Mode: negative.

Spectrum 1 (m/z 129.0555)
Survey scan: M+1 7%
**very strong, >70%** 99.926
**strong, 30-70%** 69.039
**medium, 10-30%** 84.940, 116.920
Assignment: Best ion formula, uncertain: C6H9O3-. Some main peaks are unassigned, so the spectrum may be mixed. RT 0.7 min.

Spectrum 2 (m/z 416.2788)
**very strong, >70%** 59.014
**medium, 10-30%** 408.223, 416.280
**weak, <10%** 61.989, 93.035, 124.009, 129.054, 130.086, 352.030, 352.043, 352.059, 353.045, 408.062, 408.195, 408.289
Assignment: Fragments with one fitting formula: 59.014 C2H3O2-. Ranked ion formulas (unconfirmed): C18H43NO7P- 0.41. The spectrum may be mixed. RT 0.7 min.

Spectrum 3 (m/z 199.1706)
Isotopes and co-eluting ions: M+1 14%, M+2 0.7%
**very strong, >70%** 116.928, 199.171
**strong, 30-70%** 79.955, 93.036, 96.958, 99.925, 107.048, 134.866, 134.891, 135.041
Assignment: Best ion formula, uncertain: C12H23O2-. Some main peaks are unassigned, so the spectrum may be mixed. RT 0.7 min.

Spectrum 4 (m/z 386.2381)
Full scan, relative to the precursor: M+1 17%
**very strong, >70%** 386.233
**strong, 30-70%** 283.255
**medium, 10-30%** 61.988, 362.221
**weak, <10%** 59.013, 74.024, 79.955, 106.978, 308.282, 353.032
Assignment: Best ion formula, uncertain: C20H36NO4S-. RT 0.7 min.

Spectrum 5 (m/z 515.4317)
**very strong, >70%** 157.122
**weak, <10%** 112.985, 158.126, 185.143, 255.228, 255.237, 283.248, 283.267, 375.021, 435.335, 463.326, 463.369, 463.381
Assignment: Best ion formula, uncertain: C30H59O6-. A better scan would help confirm this. Some main peaks are unassigned, so the spectrum may be mixed. RT 0.7 min.

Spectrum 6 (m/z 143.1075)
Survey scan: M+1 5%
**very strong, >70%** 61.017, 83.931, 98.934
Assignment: Best ion formula, uncertain: C8H15O2-. Some main peaks are unassigned, so the spectrum may be mixed. RT 0.7 min.

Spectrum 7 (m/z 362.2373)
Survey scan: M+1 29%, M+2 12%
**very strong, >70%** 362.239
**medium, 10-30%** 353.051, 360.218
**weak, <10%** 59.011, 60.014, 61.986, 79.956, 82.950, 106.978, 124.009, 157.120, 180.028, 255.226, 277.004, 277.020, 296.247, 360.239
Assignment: Best ion formula, uncertain: C18H36NO4S-. A better scan would help confirm this. RT 0.7 min.

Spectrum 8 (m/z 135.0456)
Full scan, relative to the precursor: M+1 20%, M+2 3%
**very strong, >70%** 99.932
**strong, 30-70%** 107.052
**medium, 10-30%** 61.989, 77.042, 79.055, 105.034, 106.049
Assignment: Precursor loses CH2O to 105.034. Fragment formulas: 105.034 C7H5O-, 79.055 C6H7-. Composition C8H7O2-; not identified further. RT 0.7 min.

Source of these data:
Species: Homo sapiens
Acquired on: ABI Sciex 6600 TripleTOF
Strain: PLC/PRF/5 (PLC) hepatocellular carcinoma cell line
Genotype: wild type
Material: Cultured cells
Run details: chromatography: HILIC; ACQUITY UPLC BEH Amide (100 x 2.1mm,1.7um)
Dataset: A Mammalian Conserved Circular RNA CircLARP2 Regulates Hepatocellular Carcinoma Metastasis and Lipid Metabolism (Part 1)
